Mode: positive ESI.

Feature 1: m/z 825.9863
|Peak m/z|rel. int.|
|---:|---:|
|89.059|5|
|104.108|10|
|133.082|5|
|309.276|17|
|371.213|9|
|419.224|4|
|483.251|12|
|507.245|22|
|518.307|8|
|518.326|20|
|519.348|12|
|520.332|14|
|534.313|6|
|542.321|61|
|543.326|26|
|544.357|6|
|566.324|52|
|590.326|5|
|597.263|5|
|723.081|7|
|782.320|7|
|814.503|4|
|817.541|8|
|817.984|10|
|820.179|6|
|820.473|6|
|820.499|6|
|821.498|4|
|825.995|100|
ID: Small ions: 104.108 C5H14NO+, 89.059 C4H9O2+. Often a marker: 104.108 (choline); isomers are possible. Observed at 1.4 min.

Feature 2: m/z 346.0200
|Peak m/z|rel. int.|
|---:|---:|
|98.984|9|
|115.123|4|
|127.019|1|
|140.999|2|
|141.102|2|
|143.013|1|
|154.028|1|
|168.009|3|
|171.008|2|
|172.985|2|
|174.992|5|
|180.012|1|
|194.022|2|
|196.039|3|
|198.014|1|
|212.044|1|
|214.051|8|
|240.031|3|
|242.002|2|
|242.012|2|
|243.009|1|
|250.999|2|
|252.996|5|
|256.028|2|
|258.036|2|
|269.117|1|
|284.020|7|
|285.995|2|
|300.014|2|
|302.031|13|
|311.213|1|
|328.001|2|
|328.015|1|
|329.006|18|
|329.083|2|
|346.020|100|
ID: Mass differences fit CO2 to 302.031. Small ions: 115.123 C6H15N2+. Observed at 1.0 min.

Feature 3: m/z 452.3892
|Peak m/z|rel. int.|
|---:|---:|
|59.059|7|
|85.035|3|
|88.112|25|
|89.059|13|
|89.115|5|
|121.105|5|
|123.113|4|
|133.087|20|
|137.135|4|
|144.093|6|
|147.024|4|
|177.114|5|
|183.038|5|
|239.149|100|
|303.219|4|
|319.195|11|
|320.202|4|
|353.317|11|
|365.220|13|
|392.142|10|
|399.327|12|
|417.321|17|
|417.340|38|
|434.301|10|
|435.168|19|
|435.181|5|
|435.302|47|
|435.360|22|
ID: Mass differences fit NH3 to 435.360. Small ions: 89.059 C4H9O2+, 88.112 C5H14N+, 59.059 C2H7N2+. Observed at 1.8 min.

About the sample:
Sample origin: Rattus norvegicus
Sex: Male
Strain: high capacity runner (HCR)
Treatment: untrained control
Method: RP LC-QTOF
Material: plasma
Time: 4 week of age
Study: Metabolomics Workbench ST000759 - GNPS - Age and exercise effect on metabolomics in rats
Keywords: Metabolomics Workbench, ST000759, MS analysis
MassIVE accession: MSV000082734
